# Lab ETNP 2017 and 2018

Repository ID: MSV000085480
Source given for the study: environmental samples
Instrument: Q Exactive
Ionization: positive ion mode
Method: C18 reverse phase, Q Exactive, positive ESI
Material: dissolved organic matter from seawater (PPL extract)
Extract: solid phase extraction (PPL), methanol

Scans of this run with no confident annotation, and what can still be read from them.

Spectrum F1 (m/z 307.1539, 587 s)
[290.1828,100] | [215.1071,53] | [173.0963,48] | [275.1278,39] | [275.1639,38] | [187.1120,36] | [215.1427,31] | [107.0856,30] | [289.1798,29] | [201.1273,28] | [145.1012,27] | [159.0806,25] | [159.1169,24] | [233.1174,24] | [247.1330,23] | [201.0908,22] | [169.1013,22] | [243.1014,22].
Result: Mass differences fit CH4O to 275.1278, C2H4O2 to 247.1330. By mass alone: 169.1013 C13H13+, 159.1169 C12H15+, 107.0856 C8H11+.

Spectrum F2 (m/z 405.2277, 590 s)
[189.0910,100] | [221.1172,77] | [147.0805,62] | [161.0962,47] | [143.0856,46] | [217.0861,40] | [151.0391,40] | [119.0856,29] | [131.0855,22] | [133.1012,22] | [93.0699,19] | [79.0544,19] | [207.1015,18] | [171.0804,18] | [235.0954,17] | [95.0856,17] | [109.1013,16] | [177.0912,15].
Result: Ion C23H33O6+, likely [M+H]+ of C23H32O6; structure open.
Fragment ions: m/z 79.0544 C6H7+; m/z 93.0699 C7H9+; m/z 95.0856 C7H11+; m/z 109.1013 C8H13+; m/z 119.0856 C9H11+; m/z 131.0855 C10H11+; m/z 133.1012 C10H13+; m/z 143.0856 C11H11+; m/z 147.0805 C10H11O+; m/z 151.0391 C8H7O3+; m/z 161.0962 C11H13O+; m/z 171.0804 C12H11O+; m/z 177.0912 C11H13O2+; m/z 189.0910 C12H13O2+; m/z 207.1015 C12H15O3+ (loss of C11H18O3); m/z 217.0861 C13H13O3+ (loss of C10H20O3); m/z 221.1172 C13H17O3+ (loss of C10H16O3)

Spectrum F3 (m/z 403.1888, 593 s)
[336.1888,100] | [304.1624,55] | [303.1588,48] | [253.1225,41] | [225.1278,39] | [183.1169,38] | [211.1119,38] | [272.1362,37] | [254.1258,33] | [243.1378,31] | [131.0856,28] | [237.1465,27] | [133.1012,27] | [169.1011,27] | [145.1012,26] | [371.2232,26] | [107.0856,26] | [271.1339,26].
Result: Best ion formula, uncertain: C21H32KO5+. Another ion of the same compound would help confirm this.
Fragment ions: m/z 107.0856 C8H11+; m/z 131.0856 C10H11+; m/z 133.1012 C10H13+; m/z 169.1011 C13H13+; m/z 183.1169 C14H15+; m/z 211.1119 C15H15O+ (loss of C6H17KO4); m/z 243.1378 C16H19O2+ (loss of C5H13KO3); m/z 303.1588 C18H23O4+ (loss of C3H9KO)

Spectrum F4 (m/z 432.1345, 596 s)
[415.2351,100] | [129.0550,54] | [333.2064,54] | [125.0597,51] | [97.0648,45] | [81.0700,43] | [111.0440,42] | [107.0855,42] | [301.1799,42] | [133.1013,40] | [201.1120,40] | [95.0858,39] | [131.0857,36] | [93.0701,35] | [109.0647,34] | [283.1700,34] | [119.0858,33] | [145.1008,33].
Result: By mass alone: 133.1013 C10H13+, 131.0857 C10H11+, 129.0550 C6H9O3+, 125.0597 C7H9O2+, 119.0858 C9H11+, 111.0440 C6H7O2+, 109.0647 C7H9O+, 107.0855 C8H11+, 97.0648 C6H9O+, 95.0858 C7H11+, 93.0701 C7H9+, 81.0700 C6H9+.

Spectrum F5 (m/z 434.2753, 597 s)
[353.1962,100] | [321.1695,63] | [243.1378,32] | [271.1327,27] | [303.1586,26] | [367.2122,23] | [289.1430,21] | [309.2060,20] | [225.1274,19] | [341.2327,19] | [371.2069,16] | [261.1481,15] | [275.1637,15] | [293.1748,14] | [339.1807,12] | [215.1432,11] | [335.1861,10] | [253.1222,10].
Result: Best ion formula, uncertain: C21H40NO8+.
Fragment ions: m/z 215.1432 C15H19O+; m/z 225.1274 C16H17O+; m/z 303.1586 C18H23O4+ (loss of C3H17NO4); m/z 309.2060 C18H29O4+ (loss of C3H11NO4); m/z 321.1695 C18H25O5+ (loss of C3H15NO3); m/z 335.1861 C19H27O5+ (loss of C2H13NO3); m/z 339.1807 C18H27O6+ (loss of C3H13NO2); m/z 341.2327 C19H33O5+ (loss of C2H7NO3); m/z 353.1962 C19H29O6+ (loss of C2H11NO2); m/z 367.2122 C20H31O6+ (loss of CH9NO2); m/z 371.2069 C19H31O7+ (loss of C2H9NO)

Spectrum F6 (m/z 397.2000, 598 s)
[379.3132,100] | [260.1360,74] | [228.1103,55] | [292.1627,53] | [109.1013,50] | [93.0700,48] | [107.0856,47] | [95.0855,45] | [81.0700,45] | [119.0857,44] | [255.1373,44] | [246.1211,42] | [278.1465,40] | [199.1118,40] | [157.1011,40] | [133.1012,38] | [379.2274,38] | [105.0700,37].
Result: By mass alone: 157.1011 C12H13+, 133.1012 C10H13+, 119.0857 C9H11+, 109.1013 C8H13+, 107.0856 C8H11+, 105.0700 C8H9+, 95.0855 C7H11+, 93.0700 C7H9+, 81.0700 C6H9+.

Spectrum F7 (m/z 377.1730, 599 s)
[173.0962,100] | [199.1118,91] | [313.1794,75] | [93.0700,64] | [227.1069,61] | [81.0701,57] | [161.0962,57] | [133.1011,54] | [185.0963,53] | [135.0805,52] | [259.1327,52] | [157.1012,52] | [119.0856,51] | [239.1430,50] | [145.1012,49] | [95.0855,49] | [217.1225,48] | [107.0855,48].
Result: Best ion formula, uncertain: C19H30KO5+.
Fragment ions: m/z 81.0701 C6H9+; m/z 93.0700 C7H9+; m/z 95.0855 C7H11+; m/z 107.0855 C8H11+; m/z 119.0856 C9H11+; m/z 133.1011 C10H13+; m/z 135.0805 C9H11O+; m/z 157.1012 C12H13+; m/z 161.0962 C11H13O+; m/z 173.0962 C12H13O+; m/z 185.0963 C13H13O+ (loss of C6H17KO4); m/z 199.1118 C14H15O+ (loss of C5H15KO4); m/z 217.1225 C14H17O2+ (loss of C5H13KO3); m/z 239.1430 C17H19O+ (loss of C2H11KO4); m/z 259.1327 C16H19O3+ (loss of C3H11KO2)

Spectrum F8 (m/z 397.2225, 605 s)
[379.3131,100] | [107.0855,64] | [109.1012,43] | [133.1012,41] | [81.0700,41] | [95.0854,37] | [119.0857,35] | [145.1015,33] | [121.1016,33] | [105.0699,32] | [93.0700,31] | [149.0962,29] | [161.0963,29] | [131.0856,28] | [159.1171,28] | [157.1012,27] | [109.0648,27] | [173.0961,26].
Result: Ion C21H33O7+, likely [M+H]+ of C21H32O7; structure open.
Fragment ions: m/z 81.0700 C6H9+; m/z 93.0700 C7H9+; m/z 95.0854 C7H11+; m/z 105.0699 C8H9+; m/z 107.0855 C8H11+; m/z 109.0648 C7H9O+; m/z 109.1012 C8H13+; m/z 119.0857 C9H11+; m/z 121.1016 C9H13+; m/z 131.0856 C10H11+; m/z 133.1012 C10H13+; m/z 149.0962 C10H13O+; m/z 157.1012 C12H13+; m/z 159.1171 C12H15+; m/z 161.0963 C11H13O+; m/z 173.0961 C12H13O+

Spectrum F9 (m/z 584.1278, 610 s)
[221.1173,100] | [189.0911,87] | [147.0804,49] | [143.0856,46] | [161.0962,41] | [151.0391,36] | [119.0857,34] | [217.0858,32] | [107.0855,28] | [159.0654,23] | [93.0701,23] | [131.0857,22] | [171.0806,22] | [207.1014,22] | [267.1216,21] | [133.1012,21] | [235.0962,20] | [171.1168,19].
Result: By mass alone: 171.1168 C13H15+, 159.0654 C7H11O4+, 143.0856 C11H11+, 133.1012 C10H13+, 131.0857 C10H11+, 119.0857 C9H11+, 107.0855 C8H11+, 93.0701 C7H9+.

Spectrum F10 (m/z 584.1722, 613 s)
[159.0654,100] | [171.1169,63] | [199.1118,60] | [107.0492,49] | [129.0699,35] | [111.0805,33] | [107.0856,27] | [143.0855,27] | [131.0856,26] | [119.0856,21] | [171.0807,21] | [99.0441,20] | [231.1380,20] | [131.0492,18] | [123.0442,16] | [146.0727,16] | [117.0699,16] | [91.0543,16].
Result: Ranked ion formulas (unconfirmed): C24H30N3O14+, score 0.14. By mass alone: 171.1169 C13H15+, 159.0654 C7H11O4+, 143.0855 C11H11+, 131.0856 C10H11+, 129.0699 C10H9+, 123.0442 C7H7O2+, 119.0856 C9H11+, 117.0699 C9H9+, 111.0805 C7H11O+, 107.0856 C8H11+, 107.0492 C7H7O+, 99.0441 C5H7O2+, 91.0543 C7H7+.

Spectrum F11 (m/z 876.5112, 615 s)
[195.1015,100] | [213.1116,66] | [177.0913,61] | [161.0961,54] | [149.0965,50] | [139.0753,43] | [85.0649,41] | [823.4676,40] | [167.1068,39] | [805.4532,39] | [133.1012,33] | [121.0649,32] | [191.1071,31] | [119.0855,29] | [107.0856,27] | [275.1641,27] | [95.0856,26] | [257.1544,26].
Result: [M+NH4]+ of C47H70O14; a weak lead is CC1=CC(C)CC2(C)CCC(O2)C23CCC(C)(CC(O2)C2OC(C)(CC2=O)C2OC4(CCCC(O4)C(C)C(=O)OC4CC(C5(O)OCCC(C)C5O)OC4C=C1)CCC2O)O3 or something close to it.
Fragment ions: m/z 85.0649 C5H9O+; m/z 95.0856 C7H11+; m/z 107.0856 C8H11+; m/z 119.0855 C9H11+; m/z 121.0649 C8H9O+; m/z 133.1012 C10H13+; m/z 139.0753 C8H11O2+; m/z 149.0965 C10H13O+; m/z 161.0961 C11H13O+; m/z 167.1068 C10H15O2+; m/z 177.0913 C11H13O2+; m/z 191.1071 C12H15O2+; m/z 195.1015 C11H15O3+; m/z 213.1116 C11H17O4+; m/z 257.1544 C17H21O2+; m/z 275.1641 C17H23O3+; m/z 805.4532 C47H65O11+ (loss of H9NO3)

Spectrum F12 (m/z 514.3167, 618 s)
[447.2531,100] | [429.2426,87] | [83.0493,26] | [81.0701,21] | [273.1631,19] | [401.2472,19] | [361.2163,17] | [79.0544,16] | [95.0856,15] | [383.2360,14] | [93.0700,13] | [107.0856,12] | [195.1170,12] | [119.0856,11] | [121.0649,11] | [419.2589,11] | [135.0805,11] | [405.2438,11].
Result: Best ion formula, uncertain: C30H44NO6+.
Fragment ions: m/z 79.0544 C6H7+; m/z 81.0701 C6H9+; m/z 83.0493 C5H7O+; m/z 93.0700 C7H9+; m/z 95.0856 C7H11+; m/z 107.0856 C8H11+; m/z 119.0856 C9H11+; m/z 121.0649 C8H9O+; m/z 135.0805 C9H11O+; m/z 195.1170 C15H15+; m/z 273.1631 C21H21+; m/z 383.2360 C28H31O+ (loss of C2H13NO5); m/z 401.2472 C28H33O2+ (loss of C2H11NO4); m/z 405.2438 C27H33O3+ (loss of C3H11NO3); m/z 419.2589 C28H35O3+ (loss of C2H9NO3); m/z 429.2426 C29H33O3+ (loss of CH11NO3); m/z 447.2531 C29H35O4+ (loss of CH9NO2)

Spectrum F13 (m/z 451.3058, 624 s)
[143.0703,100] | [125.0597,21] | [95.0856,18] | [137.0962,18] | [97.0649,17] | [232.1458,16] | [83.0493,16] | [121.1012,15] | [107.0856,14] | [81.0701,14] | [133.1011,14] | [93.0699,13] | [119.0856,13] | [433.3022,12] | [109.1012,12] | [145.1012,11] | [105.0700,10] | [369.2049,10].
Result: Ion C26H43O6+, likely [M+H]+ of C26H42O6; structure open.
Fragment ions: m/z 81.0701 C6H9+; m/z 83.0493 C5H7O+; m/z 93.0699 C7H9+; m/z 95.0856 C7H11+; m/z 97.0649 C6H9O+; m/z 105.0700 C8H9+; m/z 107.0856 C8H11+; m/z 109.1012 C8H13+; m/z 119.0856 C9H11+; m/z 121.1012 C9H13+; m/z 125.0597 C7H9O2+; m/z 133.1011 C10H13+; m/z 137.0962 C9H13O+; m/z 143.0703 C7H11O3+; m/z 232.1458 C15H20O2+•

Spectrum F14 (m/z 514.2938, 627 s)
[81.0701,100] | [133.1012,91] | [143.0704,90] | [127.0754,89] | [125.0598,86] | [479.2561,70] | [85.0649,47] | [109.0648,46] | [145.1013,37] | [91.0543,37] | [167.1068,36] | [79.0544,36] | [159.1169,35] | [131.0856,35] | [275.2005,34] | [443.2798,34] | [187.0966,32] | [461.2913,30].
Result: Ranked ion formulas (unconfirmed): C26H45NO7P+, score 0.57. The first would be C26H44NO7P as [M+H]+. Under C26H45NO7P+: fragments: 479.2561 C26H40O6P+, 275.2005 C18H27O2+, 187.0966 C9H15O4+, 167.1068 C10H15O2+, 159.1169 C12H15+, 143.0704 C7H11O3+, 133.1012 C10H13+, 131.0856 C10H11+, 127.0754 C7H11O2+, 125.0598 C7H9O2+, 109.0648 C7H9O+, 91.0543 C7H7+, 85.0649 C5H9O+, 81.0701 C6H9+, 79.0544 C6H7+. Mass differences fit H2O + NH3 to 479.2561.

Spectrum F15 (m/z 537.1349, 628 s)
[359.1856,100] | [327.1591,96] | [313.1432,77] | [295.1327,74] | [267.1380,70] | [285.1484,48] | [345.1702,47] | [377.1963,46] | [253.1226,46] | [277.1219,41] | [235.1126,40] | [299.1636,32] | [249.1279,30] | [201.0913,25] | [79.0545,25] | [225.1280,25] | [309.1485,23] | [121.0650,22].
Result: By mass alone: 121.0650 C8H9O+, 79.0545 C6H7+.

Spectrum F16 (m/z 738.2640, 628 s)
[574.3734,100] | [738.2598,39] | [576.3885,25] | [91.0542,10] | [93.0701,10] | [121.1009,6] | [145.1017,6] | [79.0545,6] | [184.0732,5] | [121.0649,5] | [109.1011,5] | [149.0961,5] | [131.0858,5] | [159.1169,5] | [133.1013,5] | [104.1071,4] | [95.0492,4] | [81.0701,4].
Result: By mass alone: 149.0961 C10H13O+, 131.0858 C10H11+, 121.1009 C9H13+, 121.0649 C8H9O+, 109.1011 C8H13+, 93.0701 C7H9+, 91.0542 C7H7+, 79.0545 C6H7+.

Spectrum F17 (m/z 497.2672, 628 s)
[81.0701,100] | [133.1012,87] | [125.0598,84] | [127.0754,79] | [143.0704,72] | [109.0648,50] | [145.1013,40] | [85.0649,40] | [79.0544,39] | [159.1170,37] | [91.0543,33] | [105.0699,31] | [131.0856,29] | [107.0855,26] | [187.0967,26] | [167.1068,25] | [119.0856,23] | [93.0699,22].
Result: Ranked ion formulas (unconfirmed): C26H42O7P+, score 0.66; C33H37O4+, score 0.23. The first would be C26H41O7P as [M+H]+. Under C26H42O7P+: fragment formulas: 187.0967 C9H15O4+, 167.1068 C10H15O2+, 159.1170 C12H15+, 143.0704 C7H11O3+, 133.1012 C10H13+, 131.0856 C10H11+, 127.0754 C7H11O2+, 125.0598 C7H9O2+, 119.0856 C9H11+, 109.0648 C7H9O+, 107.0855 C8H11+, 105.0699 C8H9+, 93.0699 C7H9+, 91.0543 C7H7+, 85.0649 C5H9O+, 81.0701 C6H9+, 79.0544 C6H7+.

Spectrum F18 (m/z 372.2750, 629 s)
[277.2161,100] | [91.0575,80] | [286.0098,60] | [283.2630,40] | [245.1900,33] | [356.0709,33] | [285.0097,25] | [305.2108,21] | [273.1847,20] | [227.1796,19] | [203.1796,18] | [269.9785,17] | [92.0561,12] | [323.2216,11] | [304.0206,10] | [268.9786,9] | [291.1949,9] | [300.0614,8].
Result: Best ion formula, uncertain: C20H38NO5+.
Fragment ions: m/z 203.1796 C15H23+ (loss of C5H15NO5); m/z 227.1796 C17H23+ (loss of C3H15NO5); m/z 245.1900 C17H25O+ (loss of C3H13NO4); m/z 273.1847 C18H25O2+ (loss of C2H13NO3); m/z 277.2161 C18H29O2+ (loss of C2H9NO3); m/z 283.2630 C18H35O2+ (loss of C2H3NO3); m/z 291.1949 C18H27O3+ (loss of C2H11NO2); m/z 305.2108 C19H29O3+ (loss of CH9NO2); m/z 323.2216 C19H31O4+ (loss of CH7NO)

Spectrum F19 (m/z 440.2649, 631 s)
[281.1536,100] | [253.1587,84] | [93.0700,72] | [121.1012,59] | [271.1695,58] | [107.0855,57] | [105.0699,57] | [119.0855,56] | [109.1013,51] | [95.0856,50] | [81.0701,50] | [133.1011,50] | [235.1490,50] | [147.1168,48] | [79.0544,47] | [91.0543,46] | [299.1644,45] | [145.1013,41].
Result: Ion C23H38NO7+, likely [M+NH4]+ of C23H34O7; structure open. This scan alone may not settle the call.
Fragment ions: m/z 79.0544 C6H7+; m/z 81.0701 C6H9+; m/z 91.0543 C7H7+; m/z 93.0700 C7H9+; m/z 95.0856 C7H11+; m/z 105.0699 C8H9+; m/z 107.0855 C8H11+; m/z 109.1013 C8H13+; m/z 119.0855 C9H11+; m/z 121.1012 C9H13+; m/z 133.1011 C10H13+; m/z 147.1168 C11H15+; m/z 235.1490 C18H19+

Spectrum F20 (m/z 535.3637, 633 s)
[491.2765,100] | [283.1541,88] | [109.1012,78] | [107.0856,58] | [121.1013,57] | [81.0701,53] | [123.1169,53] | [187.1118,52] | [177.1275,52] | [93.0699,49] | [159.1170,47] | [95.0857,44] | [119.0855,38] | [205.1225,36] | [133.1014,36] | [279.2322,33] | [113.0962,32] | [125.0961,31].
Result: Ion formula C31H51O7+; adduct and structure open.
Fragment ions: m/z 81.0701 C6H9+; m/z 93.0699 C7H9+; m/z 95.0857 C7H11+; m/z 107.0856 C8H11+; m/z 109.1012 C8H13+; m/z 113.0962 C7H13O+; m/z 119.0855 C9H11+; m/z 121.1013 C9H13+; m/z 123.1169 C9H15+; m/z 125.0961 C8H13O+; m/z 133.1014 C10H13+; m/z 159.1170 C12H15+; m/z 177.1275 C12H17O+; m/z 187.1118 C13H15O+; m/z 205.1225 C13H17O2+; m/z 279.2322 C18H31O2+; m/z 283.1541 C15H23O5+

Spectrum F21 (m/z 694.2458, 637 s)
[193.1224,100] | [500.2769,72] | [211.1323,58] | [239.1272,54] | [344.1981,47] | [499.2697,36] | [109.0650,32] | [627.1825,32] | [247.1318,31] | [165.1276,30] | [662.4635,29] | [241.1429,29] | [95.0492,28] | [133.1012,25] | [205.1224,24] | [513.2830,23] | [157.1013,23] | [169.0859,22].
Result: Ranked ion formulas (unconfirmed): C31H40N3O15+, score 0.29. By mass alone: 165.1276 C11H17O+, 157.1013 C12H13+, 133.1012 C10H13+, 109.0650 C7H9O+, 95.0492 C6H7O+.

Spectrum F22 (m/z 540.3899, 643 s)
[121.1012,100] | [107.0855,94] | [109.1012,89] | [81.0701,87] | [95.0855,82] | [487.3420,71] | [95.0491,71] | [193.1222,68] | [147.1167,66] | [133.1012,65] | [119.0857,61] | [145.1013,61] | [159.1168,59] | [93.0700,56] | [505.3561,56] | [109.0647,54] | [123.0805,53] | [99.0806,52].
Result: Ion C30H54NO7+, likely [M+NH4]+ of C30H50O7; structure open.
Fragment ions: m/z 81.0701 C6H9+; m/z 93.0700 C7H9+; m/z 95.0491 C6H7O+; m/z 95.0855 C7H11+; m/z 99.0806 C6H11O+; m/z 107.0855 C8H11+; m/z 109.0647 C7H9O+; m/z 109.1012 C8H13+; m/z 119.0857 C9H11+; m/z 121.1012 C9H13+; m/z 123.0805 C8H11O+; m/z 133.1012 C10H13+; m/z 147.1167 C11H15+; m/z 159.1168 C12H15+; m/z 193.1222 C12H17O2+; m/z 487.3420 C30H47O5+ (loss of 2 H2O + NH3)

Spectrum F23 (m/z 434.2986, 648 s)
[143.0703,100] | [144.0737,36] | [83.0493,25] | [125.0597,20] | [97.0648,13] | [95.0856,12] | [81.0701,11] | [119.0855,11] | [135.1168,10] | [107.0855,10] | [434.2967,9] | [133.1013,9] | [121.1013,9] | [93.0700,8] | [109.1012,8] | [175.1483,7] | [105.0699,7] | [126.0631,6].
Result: Ion formula C26H41O5+; adduct and structure open. What was isolated is the M+1 isotope of that ion.

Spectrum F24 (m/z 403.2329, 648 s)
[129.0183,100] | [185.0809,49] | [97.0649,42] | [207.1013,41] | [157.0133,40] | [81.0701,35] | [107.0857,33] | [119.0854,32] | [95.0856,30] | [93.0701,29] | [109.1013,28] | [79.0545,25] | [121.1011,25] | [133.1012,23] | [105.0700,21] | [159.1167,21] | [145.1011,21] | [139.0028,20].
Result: Best ion formula, uncertain: C20H35O8+.
Fragment ions: m/z 79.0545 C6H7+; m/z 81.0701 C6H9+; m/z 93.0701 C7H9+; m/z 95.0856 C7H11+; m/z 97.0649 C6H9O+; m/z 105.0700 C8H9+; m/z 107.0857 C8H11+; m/z 109.1013 C8H13+; m/z 119.0854 C9H11+; m/z 121.1011 C9H13+; m/z 129.0183 C5H5O4+; m/z 133.1012 C10H13+; m/z 157.0133 C6H5O5+; m/z 159.1167 C12H15+; m/z 185.0809 C9H13O4+; m/z 207.1013 C12H15O3+ (loss of C8H20O5)

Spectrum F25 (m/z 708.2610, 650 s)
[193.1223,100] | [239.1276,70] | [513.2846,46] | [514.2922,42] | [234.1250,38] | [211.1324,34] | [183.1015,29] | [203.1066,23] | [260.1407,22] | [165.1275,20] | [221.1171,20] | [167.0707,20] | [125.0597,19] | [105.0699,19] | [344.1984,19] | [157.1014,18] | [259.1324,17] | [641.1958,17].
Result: Ranked ion formulas (unconfirmed): C32H42N3O15+, score 0.23. By mass alone: 167.0707 C9H11O3+, 165.1275 C11H17O+, 157.1014 C12H13+, 125.0597 C7H9O2+, 105.0699 C8H9+.
